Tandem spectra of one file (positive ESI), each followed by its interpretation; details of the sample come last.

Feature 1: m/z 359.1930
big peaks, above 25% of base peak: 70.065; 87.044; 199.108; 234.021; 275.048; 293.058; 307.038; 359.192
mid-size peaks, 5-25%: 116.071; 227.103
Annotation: Small ions: 116.071 C5H10NO2+, 87.044 C4H7O2+, 70.065 C4H8N+. No confident formula. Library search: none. Retention 2.1 min.

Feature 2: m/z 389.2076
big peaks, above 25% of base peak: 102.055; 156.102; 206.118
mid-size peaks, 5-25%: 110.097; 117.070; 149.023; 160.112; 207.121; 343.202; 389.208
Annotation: [M+H]+ of C21H28N2O5; probably CC(NC(CCc1ccccc1)C(=O)O)C(=O)N1C(C(=O)O)CC2CCCC21 or a near isomer. Likely class: Carboxylic acids and derivatives. (p = 0.72). Retention 3.2 min.
Peak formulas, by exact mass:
m/z 389.208 C21H29N2O5+ precursor
m/z 343.202 C20H27N2O3+ (loss of CH2O2)
m/z 206.118 C12H16NO2+
m/z 160.112 C11H14N+
m/z 156.102 C8H14NO2+
m/z 149.023 C8H5O3+
m/z 117.070 C9H9+
m/z 110.097 C7H12N+
m/z 102.055 C4H8NO2+
Chance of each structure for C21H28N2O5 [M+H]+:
CC(NC(CCc1ccccc1)C(=O)O)C(=O)N1C(C(=O)O)CC2CCCC21 0.72
zabiciprilat, CC(NC(CCc1ccccc1)C(=O)O)C(=O)N1C2CCC(CC2)C1C(=O)O 0.10
not listed 0.18

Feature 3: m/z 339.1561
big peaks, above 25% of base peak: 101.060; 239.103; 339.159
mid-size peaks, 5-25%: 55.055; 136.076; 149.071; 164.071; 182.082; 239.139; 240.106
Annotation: Losses from the precursor: C8H13NO5 to 136.076. Small ions: 136.076 C8H10NO+, 101.060 C5H9O2+, 55.055 C4H7+. No confident formula. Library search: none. Retention 2.0 min.

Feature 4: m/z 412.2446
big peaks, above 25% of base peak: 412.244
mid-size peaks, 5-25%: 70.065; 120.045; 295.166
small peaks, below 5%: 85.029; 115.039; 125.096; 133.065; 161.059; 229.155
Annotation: Best ion formula, uncertain: C20H34N3O6+. This spectrum alone may not be enough to confirm it. (p = 0.65). Retention 2.9 min.
Peak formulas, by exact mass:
m/z 412.244 C20H34N3O6+ precursor
m/z 295.166 C15H23N2O4+
m/z 229.155 C11H21N2O3+
m/z 161.059 C10H9O2+
m/z 133.065 C9H9O+
m/z 125.096 C8H13O+
m/z 120.045 C7H6NO+
m/z 115.039 C5H7O3+
m/z 85.029 C4H5O2+
m/z 70.065 C4H8N+

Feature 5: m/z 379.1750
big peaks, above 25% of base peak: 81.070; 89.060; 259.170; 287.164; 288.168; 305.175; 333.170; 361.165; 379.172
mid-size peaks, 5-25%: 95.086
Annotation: Likely formula C20H26O7 ([M+H]+, ion C20H27O7+). (p = 0.83). Retention 3.0 min.
Peak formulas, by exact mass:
m/z 379.172 C20H27O7+ precursor
m/z 361.165 C20H25O6+ (loss of H2O)
m/z 333.170 C19H25O5+ (loss of CH2O2)
m/z 305.175 C18H25O4+ (loss of C2H2O3)
m/z 287.164 C18H23O3+ (loss of C2H4O4)
m/z 259.170 C17H23O2+
m/z 95.086 C7H11+
m/z 89.060 C4H9O2+
m/z 81.070 C6H9+

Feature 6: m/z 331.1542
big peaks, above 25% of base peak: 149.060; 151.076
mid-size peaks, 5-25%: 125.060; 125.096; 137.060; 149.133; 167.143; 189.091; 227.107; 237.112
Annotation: Likely formula C19H22O5 ([M+H]+, ion C19H23O5+). (p = 0.84). Retention 3.3 min.
Peak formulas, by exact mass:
m/z 237.112 C13H17O4+ (loss of C6H6O)
m/z 227.107 C15H15O2+
m/z 189.091 C12H13O2+
m/z 167.143 C11H19O+
m/z 151.076 C9H11O2+
m/z 149.133 C11H17+
m/z 149.060 C9H9O2+
m/z 137.060 C8H9O2+
m/z 125.096 C8H13O+
m/z 125.060 C7H9O2+

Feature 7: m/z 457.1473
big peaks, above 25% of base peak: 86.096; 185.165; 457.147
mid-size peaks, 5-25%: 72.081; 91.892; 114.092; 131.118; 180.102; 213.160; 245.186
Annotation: Small ions: 131.118 C6H15N2O+, 114.092 C6H12NO+, 86.096 C5H12N+, 72.081 C4H10N+. No confident formula. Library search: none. Retention 3.2 min.

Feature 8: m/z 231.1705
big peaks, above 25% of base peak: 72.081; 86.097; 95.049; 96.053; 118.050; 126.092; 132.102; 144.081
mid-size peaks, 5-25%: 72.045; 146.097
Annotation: Best ion formula, uncertain: C11H23N2O3+. This ion alone may not settle the call. (p = 0.77). Retention 2.1 min.
Peak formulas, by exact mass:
m/z 146.097 C10H12N+ (loss of CH11NO3)
m/z 132.102 C6H14NO2+ (loss of C5H9NO)
m/z 126.092 C7H12NO+
m/z 118.050 C4H8NO3+
m/z 95.049 C6H7O+
m/z 86.097 C5H12N+
m/z 72.081 C4H10N+
m/z 72.045 C3H6NO+

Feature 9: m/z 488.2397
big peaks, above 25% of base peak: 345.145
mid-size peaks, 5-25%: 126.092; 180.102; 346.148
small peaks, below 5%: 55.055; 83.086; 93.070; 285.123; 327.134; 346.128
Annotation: Likely formula C25H33N3O7 ([M+H]+, ion C25H34N3O7+). (p = 0.76). Retention 3.4 min.
Peak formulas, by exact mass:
m/z 345.145 C18H21N2O5+
m/z 180.102 C10H14NO2+
m/z 126.092 C7H12NO+

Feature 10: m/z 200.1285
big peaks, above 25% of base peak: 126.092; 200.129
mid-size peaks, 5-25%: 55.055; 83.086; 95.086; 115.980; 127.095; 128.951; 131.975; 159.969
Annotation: Composition C10H18NO3+; not identified further. This scan alone may not settle the call. (p = 0.91). Retention 3.1 min.
Peak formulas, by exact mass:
m/z 200.129 C10H18NO3+ precursor
m/z 126.092 C7H12NO+ (loss of C3H6O2)
m/z 95.086 C7H11+
m/z 83.086 C6H11+
m/z 55.055 C4H7+

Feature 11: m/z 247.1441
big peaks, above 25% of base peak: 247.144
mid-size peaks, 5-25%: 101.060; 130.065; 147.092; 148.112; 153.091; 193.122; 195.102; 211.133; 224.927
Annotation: Best ion formula, uncertain: C14H19N2O2+. This scan alone may not settle the call. (p = 0.89). Retention 2.5 min.
Peak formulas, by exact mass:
m/z 247.144 C14H19N2O2+ precursor
m/z 193.122 C12H17O2+ (loss of C2H2N2)
m/z 153.091 C9H13O2+ (loss of C5H6N2)
m/z 148.112 C10H14N+ (loss of C4H5NO2)
m/z 147.092 C9H11N2+
m/z 130.065 C9H8N+
m/z 101.060 C5H9O2+

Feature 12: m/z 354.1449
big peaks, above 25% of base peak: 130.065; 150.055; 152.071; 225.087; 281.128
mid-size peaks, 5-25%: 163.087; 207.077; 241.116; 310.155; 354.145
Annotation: Likely formula C19H19N3O4 ([M+H]+, ion C19H20N3O4+). (p = 0.84). Retention 2.6 min.
Peak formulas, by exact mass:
m/z 354.145 C19H20N3O4+ precursor
m/z 310.155 C18H20N3O2+ (loss of CO2)
m/z 281.128 C17H17N2O2+ (loss of C2H3NO2)
m/z 225.087 C10H13N2O4+
m/z 207.077 C10H11N2O3+
m/z 163.087 C9H11N2O+
m/z 152.071 C8H10NO2+
m/z 150.055 C8H8NO2+
m/z 130.065 C9H8N+
Chance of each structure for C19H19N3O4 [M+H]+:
Cc1ncc(CO)c(C2NC(C(=O)O)Cc3c2[nH]c2ccccc32)c1O 0.46
Cc1ncc(CO)c(C=NC(Cc2c[nH]c3ccccc23)C(=O)O)c1O 0.09
O=C(O)C1=CC(=CC=NC(Cc2c[nH]c3ccccc23)C(=O)O)CCN1 0.03
not listed 0.42

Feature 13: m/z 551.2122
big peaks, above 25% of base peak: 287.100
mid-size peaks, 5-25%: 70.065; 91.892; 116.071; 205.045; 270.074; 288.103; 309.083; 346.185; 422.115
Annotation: Composition C26H32N4NaO8+; not identified further. This scan alone may not settle the call. (p = 0.96). Retention 2.1 min.
Peak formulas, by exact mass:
m/z 309.083 C12H13N4O6+
m/z 287.100 C13H16N2NaO4+
m/z 270.074 C13H13NNaO4+
m/z 205.045 C6H9N2O6+
m/z 116.071 C5H10NO2+
m/z 70.065 C4H8N+

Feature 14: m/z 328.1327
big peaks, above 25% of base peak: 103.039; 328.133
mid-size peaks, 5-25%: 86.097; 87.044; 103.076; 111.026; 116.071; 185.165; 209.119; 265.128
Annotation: Formula candidates: C14H22N3O4S+, score 0.87. The first would be C14H21N3O4S as [M+H]+. Assuming C14H22N3O4S+: peaks explained: 116.071 C5H10NO2+, 111.026 C6H7S+, 103.076 C5H11O2+, 103.039 C4H7O3+, 87.044 C4H7O2+, 86.097 C5H12N+. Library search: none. Retention 2.1 min.

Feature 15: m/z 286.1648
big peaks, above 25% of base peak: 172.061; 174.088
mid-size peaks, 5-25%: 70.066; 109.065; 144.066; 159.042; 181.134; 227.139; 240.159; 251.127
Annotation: Likely formula C14H23NO5 ([M+H]+, ion C14H24NO5+). Likely class: Carboxylic acids and derivatives. This scan alone may not settle the call. (p = 0.89). Retention 2.5 min.
Peak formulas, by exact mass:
m/z 240.159 C13H22NO3+ (loss of CH2O2)
m/z 172.061 C7H10NO4+
m/z 144.066 C6H10NO3+
m/z 109.065 C7H9O+
m/z 70.066 C4H8N+

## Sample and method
Species: Homo sapiens
MS platform: Q Exactive
Study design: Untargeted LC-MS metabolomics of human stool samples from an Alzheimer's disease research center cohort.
This injection: material: stool
Data set: U19 Stanford ADRC Samples
Tags: metabolomics, stool samples
